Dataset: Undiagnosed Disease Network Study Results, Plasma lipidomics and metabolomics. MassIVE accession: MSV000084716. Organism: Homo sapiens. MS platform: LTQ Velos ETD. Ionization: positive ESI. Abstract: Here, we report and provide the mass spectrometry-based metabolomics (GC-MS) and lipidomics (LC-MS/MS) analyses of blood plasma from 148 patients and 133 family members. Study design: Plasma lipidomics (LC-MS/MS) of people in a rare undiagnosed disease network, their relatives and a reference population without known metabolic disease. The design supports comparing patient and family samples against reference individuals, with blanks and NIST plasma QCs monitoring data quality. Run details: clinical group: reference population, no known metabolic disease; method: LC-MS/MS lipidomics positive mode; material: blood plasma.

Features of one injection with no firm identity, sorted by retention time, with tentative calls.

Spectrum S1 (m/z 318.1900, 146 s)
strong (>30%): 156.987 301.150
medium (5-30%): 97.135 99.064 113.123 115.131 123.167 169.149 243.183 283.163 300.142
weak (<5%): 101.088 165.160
Composition C15H28NO6+; not identified further. This scan alone may not settle the call.

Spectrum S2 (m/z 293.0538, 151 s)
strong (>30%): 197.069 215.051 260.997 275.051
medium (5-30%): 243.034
Reads as inorganic or metal-containing ion. This scan alone may not settle the call. Confidence 0.78.

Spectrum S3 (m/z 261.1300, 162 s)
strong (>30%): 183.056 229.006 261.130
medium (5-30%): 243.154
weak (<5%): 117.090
Composition C10H22NaO6+; not identified further. This ion alone may not settle the call.

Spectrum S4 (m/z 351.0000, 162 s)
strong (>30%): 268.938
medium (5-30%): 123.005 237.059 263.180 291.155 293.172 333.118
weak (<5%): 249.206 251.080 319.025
Likely salt cluster ion: C8H12O8Na5+. This scan alone may not settle the call. Confidence 0.95.

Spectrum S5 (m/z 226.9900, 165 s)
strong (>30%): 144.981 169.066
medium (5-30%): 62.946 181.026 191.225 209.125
Reads as inorganic or metal-containing ion. This scan alone may not settle the call. Confidence 0.78.

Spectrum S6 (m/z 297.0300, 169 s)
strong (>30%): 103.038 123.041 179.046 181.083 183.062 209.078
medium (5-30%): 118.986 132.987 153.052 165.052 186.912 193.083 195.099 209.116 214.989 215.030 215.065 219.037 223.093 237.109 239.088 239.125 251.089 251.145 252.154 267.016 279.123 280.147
No annotation.

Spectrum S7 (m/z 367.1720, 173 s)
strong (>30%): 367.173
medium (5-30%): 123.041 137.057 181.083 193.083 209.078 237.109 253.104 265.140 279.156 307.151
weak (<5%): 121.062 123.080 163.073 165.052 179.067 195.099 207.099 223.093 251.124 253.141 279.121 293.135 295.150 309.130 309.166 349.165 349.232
Neutral losses: C2H4O2 to 307.151. Peaks explained: 237.109 C11H18NaO4+, 193.083 C9H14NaO3+, 123.041 C5H8NaO2+. Likely formula C17H28O7 ([M+Na]+, ion C17H28NaO7+). Confidence 0.84.

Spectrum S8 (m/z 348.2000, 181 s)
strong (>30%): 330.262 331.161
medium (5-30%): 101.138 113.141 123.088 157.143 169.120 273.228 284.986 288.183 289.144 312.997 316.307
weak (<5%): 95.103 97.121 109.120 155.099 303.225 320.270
Best ion formula, uncertain: C16H30NO7+. This scan alone may not settle the call.

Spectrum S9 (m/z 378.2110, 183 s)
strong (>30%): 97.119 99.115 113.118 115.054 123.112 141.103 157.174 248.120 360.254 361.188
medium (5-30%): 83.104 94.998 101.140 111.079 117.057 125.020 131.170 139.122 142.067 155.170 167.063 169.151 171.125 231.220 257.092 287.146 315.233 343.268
Best ion formula, uncertain: C17H32NO8+. This scan alone may not settle the call. Some main peaks are unassigned, so the spectrum may be mixed.

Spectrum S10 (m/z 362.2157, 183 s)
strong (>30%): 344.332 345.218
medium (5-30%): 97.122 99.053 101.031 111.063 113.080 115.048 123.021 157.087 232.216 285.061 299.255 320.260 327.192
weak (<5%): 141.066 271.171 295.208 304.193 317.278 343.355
Composition C17H32NO7+; not identified further. This scan alone may not settle the call.

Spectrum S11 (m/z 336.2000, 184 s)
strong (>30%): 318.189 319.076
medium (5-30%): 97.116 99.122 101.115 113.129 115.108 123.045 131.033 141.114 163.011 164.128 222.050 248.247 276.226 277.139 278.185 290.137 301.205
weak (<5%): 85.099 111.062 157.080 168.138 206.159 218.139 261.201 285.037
Best ion formula, uncertain: C15H30NO7+. This ion alone may not settle the call.

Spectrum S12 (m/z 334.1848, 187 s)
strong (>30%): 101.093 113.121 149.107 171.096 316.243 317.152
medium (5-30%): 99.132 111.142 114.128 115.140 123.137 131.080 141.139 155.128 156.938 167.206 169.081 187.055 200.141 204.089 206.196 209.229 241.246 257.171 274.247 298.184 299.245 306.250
Composition C15H28NO7+; not identified further. This scan alone may not settle the call. Some main peaks are unassigned, so the spectrum may be mixed.

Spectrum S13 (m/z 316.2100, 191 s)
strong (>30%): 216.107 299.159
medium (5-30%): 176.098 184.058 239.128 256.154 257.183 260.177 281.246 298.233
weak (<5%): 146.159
Best ion formula, uncertain: C16H30NO5+. This scan alone may not settle the call.

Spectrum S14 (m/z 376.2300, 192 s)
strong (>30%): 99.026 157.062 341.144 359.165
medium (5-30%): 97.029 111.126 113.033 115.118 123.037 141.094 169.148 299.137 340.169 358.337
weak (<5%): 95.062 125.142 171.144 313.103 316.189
Composition C18H34NO7+; not identified further. This scan alone may not settle the call. Some main peaks are unassigned, so the spectrum may be mixed.

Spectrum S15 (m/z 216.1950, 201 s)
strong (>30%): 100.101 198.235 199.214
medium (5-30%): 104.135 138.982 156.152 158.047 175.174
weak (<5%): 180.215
Best ion formula, uncertain: C12H26NO2+.
